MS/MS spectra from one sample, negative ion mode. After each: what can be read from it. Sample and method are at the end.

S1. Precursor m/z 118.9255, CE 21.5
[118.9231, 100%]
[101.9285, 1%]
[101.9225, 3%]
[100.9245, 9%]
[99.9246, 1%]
Reads as inorganic or metal-containing ion. Estimated probability 0.80. The spectrum may be mixed. It comes off at 23.2 min.

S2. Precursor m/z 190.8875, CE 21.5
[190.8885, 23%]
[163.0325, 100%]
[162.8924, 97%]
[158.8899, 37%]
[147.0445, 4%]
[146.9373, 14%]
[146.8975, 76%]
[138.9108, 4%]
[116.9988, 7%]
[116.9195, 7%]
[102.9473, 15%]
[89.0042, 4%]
Reads as inorganic or metal-containing ion. Estimated probability 0.80. The spectrum may be mixed. It comes off at 23.1 min.

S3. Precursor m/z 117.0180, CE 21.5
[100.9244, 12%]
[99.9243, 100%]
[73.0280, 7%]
Reads as inorganic or metal-containing ion. Estimated probability 0.80. The spectrum may be mixed. It comes off at 23.1 min.

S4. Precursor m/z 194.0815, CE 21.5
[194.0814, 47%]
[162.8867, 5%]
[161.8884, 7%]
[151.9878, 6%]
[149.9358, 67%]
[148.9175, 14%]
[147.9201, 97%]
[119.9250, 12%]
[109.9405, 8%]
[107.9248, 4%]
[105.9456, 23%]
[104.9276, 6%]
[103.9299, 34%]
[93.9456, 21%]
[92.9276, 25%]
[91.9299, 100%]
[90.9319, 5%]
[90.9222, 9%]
Reads as inorganic or metal-containing ion. Estimated probability 0.80. The spectrum may be mixed. It comes off at 23.2 min.

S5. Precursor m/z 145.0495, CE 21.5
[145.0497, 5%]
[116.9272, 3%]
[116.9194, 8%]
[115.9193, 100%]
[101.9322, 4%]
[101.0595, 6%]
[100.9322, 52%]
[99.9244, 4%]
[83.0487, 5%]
Reads as inorganic or metal-containing ion. Estimated probability 0.80. The spectrum may be mixed. It comes off at 23.2 min.

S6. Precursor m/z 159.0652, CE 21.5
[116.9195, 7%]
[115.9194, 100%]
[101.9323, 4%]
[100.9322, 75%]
Reads as inorganic or metal-containing ion. Estimated probability 0.80. The spectrum may be mixed. It comes off at 23.2 min.

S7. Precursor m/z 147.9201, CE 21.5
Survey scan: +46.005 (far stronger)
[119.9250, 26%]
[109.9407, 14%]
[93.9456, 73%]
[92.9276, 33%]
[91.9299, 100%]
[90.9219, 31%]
Reads as inorganic or metal-containing ion. Estimated probability 0.80. It comes off at 23.2 min.

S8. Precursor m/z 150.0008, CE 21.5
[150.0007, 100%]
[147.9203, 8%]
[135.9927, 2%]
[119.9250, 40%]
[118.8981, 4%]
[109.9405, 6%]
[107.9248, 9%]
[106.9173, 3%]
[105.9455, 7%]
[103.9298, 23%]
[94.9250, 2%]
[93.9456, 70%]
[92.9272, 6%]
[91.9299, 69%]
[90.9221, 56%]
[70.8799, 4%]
Reads as inorganic or metal-containing ion. Estimated probability 0.80. The spectrum may be mixed. It comes off at 23.2 min.

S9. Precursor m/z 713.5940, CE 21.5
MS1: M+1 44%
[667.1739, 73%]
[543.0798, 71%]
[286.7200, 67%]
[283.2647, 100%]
Ion formula probably C42H81O8-. Much of the strong signal is not assigned to this ion. It comes off at 23.2 min.

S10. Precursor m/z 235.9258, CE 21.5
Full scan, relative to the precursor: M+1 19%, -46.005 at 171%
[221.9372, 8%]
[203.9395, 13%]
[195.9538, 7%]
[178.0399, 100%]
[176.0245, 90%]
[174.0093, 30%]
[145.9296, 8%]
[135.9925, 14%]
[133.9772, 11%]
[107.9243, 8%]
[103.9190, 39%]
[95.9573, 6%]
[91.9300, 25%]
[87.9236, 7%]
Reads as inorganic or metal-containing ion. Estimated probability 0.80. It comes off at 23.1 min.

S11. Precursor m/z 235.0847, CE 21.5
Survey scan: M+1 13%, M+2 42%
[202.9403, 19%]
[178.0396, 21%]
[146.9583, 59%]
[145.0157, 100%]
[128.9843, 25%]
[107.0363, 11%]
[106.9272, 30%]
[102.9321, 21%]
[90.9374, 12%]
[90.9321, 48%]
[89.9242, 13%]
Reads as inorganic or metal-containing ion. A better scan would help confirm this. Estimated probability 0.78. It comes off at 23.2 min.

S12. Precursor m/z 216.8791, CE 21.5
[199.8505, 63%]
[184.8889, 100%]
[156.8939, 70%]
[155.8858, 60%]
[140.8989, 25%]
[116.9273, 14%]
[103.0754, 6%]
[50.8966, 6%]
Reads as inorganic or metal-containing ion. Estimated probability 0.80. The spectrum may be mixed. It comes off at 23.2 min.

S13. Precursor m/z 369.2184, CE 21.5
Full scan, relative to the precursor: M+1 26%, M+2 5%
[295.1820, 100%] = C19H23N2O- (loss of C3H6O2)
[243.1793, 7%]
[233.1655, 71%] = C14H21N2O-
[219.2403, 7%]
[62.0073, 8%]
Ion formula probably C22H29N2O3-. A better scan would help confirm this. Estimated probability 0.89. It comes off at 23.2 min.

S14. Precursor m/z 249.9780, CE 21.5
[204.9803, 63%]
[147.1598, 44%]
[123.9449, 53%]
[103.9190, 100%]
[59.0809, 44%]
Reads as inorganic or metal-containing ion. Estimated probability 0.65. The spectrum may be mixed. It comes off at 23.2 min.

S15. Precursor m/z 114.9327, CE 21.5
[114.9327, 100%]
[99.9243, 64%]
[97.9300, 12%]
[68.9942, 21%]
Reads as inorganic or metal-containing ion. A better scan would help confirm this. Estimated probability 0.78. It comes off at 23.2 min.

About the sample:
Organism or sample type: Solanum lycopersicum
Instrument: Thermo Q Exactive Plus Orbitrap
Run details: extract: isopropanol/chloroform/methanol lipid extraction; treatment: control (no waterlogging); material: roots; strain: Moneymaker; method: C30 reversed phase, negative mode
Project: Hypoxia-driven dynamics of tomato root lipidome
